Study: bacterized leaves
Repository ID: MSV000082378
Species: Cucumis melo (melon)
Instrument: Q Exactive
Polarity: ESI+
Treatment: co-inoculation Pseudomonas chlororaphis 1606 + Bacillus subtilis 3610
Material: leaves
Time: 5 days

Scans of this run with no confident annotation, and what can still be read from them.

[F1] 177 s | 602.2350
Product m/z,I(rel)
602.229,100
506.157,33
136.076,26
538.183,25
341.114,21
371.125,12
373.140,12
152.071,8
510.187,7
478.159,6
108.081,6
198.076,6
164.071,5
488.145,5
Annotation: Ranked ion formulas (unconfirmed): C29H36N3O11+, score 0.31. Fragments with one fitting formula: 152.071 C8H10NO2+, 136.076 C8H10NO+, 108.081 C7H10N+. Commonly read as 136.076 (tyrosine immonium), though other structures fit.

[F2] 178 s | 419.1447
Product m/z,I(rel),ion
387.119,100,C19H19N2O7+ (CH4O lost)
327.098,71,C17H15N2O5+ (C3H8O3 lost)
405.130,64,C19H21N2O8+ (CH2 lost)
299.103,46,C16H15N2O4+
166.087,33,C9H12NO2+
355.093,21,C18H15N2O6+ (C2H8O2 lost)
271.108,18,C15H15N2O3+
222.077,15,C11H12NO4+
138.092,14,C8H12NO+
295.072,13,
369.109,13,C19H17N2O6+ (CH6O2 lost)
312.074,12,C16H12N2O5+•
313.082,11,C16H13N2O5+
281.092,10,C16H13N2O3+
Annotation: Tentative composition C20H23N2O8+. Estimated probability 0.63.

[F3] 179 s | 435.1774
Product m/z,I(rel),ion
371.124,100,C19H19N2O6+ (C2H8O2 lost)
311.103,79,
339.098,69,C18H15N2O5+ (C3H12O3 lost)
403.150,63,C20H23N2O7+ (CH4O lost)
136.076,52,C8H10NO+
343.129,44,C18H19N2O5+ (C3H8O3 lost)
259.108,42,C14H15N2O3+
315.134,32,C17H19N2O4+
283.108,21,C16H15N2O3+
287.103,15,C15H15N2O4+
255.113,14,C15H15N2O2+
325.118,13,C18H17N2O4+
293.092,13,
287.139,12,C16H19N2O3+
Annotation: Likely formula C21H26N2O8 ([M+H]+, ion C21H27N2O8+). Estimated probability 0.81.

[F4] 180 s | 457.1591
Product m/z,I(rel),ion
425.132,100,C20H22N2NaO7+ (CH4O lost)
393.106,94,
361.080,20,
375.096,12,
397.139,9,C19H22N2NaO6+ (C2H4O2 lost)
411.117,8,C19H20N2NaO7+ (C2H6O lost)
365.112,8,
457.158,5,C21H26N2NaO8+ precursor
Annotation: Likely formula C21H26N2O8 ([M+Na]+, ion C21H26N2NaO8+). Another ion of the same compound would help confirm this. Estimated probability 0.76.

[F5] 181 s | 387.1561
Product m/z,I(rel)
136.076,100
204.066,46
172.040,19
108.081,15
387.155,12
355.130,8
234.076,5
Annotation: Ranked ion formulas (unconfirmed): C20H23N2O6+, score 0.86. The first would be C20H22N2O6 as [M+H]+. If C20H23N2O6+: fragments: 355.130 C19H19N2O5+, 234.076 C12H12NO4+, 204.066 C11H10NO3+, 172.040 C10H6NO2+, 136.076 C8H10NO+, 108.081 C7H10N+.

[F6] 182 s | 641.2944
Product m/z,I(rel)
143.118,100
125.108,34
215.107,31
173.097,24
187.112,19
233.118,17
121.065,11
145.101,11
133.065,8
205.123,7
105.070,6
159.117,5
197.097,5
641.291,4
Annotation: Ranked ion formulas (unconfirmed): C30H45N2O13+, score 0.12. Fragments with one fitting formula: 145.101 C11H13+, 143.118 C7H15N2O+, 125.108 C7H13N2+, 121.065 C8H9O+, 105.070 C8H9+.

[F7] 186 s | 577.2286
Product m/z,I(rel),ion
177.055,100,C10H9O3+
145.029,21,C9H5O2+
193.050,16,C10H9O4+
321.097,6,C16H17O7+
161.024,4,C9H5O3+
Annotation: Tentative composition C29H37O12+. Estimated probability 0.87.

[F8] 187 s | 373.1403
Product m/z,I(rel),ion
206.045,100,C10H8NO4+
359.125,61,C18H19N2O6+ (CH2 lost)
341.114,45,C18H17N2O5+ (CH4O lost)
295.108,22,C17H15N2O3+ (C2H6O3 lost)
313.118,19,C17H17N2O4+ (C2H4O2 lost)
323.103,14,C18H15N2O4+ (CH6O2 lost)
108.081,9,C7H10N+
136.076,9,C8H10NO+
267.113,6,C16H15N2O2+
188.034,5,C10H6NO3+
Annotation: Likely formula C19H20N2O6 ([M+H]+, ion C19H21N2O6+). Estimated probability 0.86.

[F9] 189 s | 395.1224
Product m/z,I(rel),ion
395.122,100,C19H20N2NaO6+ precursor
242.043,69,C11H9NNaO4+
230.043,12,C10H9NNaO4+
Annotation: Likely formula C19H20N2O6 ([M+Na]+, ion C19H20N2NaO6+). Another ion of the same compound would help confirm this. Estimated probability 0.80.

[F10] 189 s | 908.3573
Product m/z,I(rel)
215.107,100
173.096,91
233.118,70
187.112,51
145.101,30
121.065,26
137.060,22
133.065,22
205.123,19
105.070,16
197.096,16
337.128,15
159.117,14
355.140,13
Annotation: Fragments with one fitting formula: 159.117 C12H15+, 145.101 C11H13+, 121.065 C8H9O+, 105.070 C8H9+.

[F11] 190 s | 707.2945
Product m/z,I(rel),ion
550.219,100,C29H32N3O8+
551.227,28,
518.193,27,C28H28N3O7+
568.231,24,C29H34N3O9+
472.150,23,C26H22N3O6+
397.140,17,C21H21N2O6+
339.135,16,C19H19N2O4+
166.087,13,C9H12NO2+
454.140,12,C26H20N3O5+
657.258,11,C35H37N4O9+ (CH6O2 lost)
478.199,10,C26H28N3O6+
293.092,10,C17H13N2O3+
625.234,9,
138.092,8,C8H12NO+
Annotation: Likely formula C36H42N4O11 ([M+H]+, ion C36H43N4O11+). Estimated probability 0.76.

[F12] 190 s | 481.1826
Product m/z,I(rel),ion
329.114,100,C17H17N2O5+
357.109,84,
399.120,68,C20H19N2O7+ (C2H10O3 lost)
315.098,67,C16H15N2O5+
379.151,58,C18H23N2O7+
361.141,50,C18H21N2O6+
385.104,40,C19H17N2O7+ (C3H12O3 lost)
421.161,35,C20H25N2O8+ (C2H4O2 lost)
371.125,35,C19H19N2O6+
297.087,34,
319.129,32,C16H19N2O5+
343.094,30,
136.076,30,C8H10NO+
148.076,28,C9H10NO+
Annotation: Tentative composition C22H29N2O10+. Estimated probability 0.63.

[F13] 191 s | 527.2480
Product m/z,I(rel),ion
527.245,100,C24H40NaO11+ precursor
483.258,48,C23H40NaO9+ (CO2 lost)
279.194,17,C15H28NaO3+
289.053,16,C9H14NaO9+
441.249,14,C23H37O8+ (CH3NaO3 lost)
245.063,7,C8H14NaO7+
271.116,6,C11H20NaO6+
465.238,5,
468.241,4,
243.301,4,
246.981,4,
93.105,3,
Annotation: Likely formula C24H40O11 ([M+Na]+, ion C24H40NaO11+). Estimated probability 0.74.

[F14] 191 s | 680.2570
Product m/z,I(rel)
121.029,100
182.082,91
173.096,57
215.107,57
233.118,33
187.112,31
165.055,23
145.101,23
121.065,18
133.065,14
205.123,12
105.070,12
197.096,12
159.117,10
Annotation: Ranked ion formulas (unconfirmed): C32H42NO15+, score 0.74. The first would be C32H38O15 as [M+NH4]+. If C32H42NO15+: fragments: 233.118 C14H17O3+, 215.107 C14H15O2+, 205.123 C13H17O2+, 197.096 C14H13O+, 187.112 C13H15O+, 182.082 C9H12NO3+, 173.096 C12H13O+, 165.055 C9H9O3+, 159.117 C12H15+, 145.101 C11H13+, 133.065 C9H9O+, 121.065 C8H9O+, 121.029 C7H5O2+, 105.070 C8H9+.

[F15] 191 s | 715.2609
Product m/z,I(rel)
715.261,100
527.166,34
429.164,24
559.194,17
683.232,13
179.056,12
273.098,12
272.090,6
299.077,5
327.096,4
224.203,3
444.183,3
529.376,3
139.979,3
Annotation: Losses from the precursor: CH4O to 683.232.
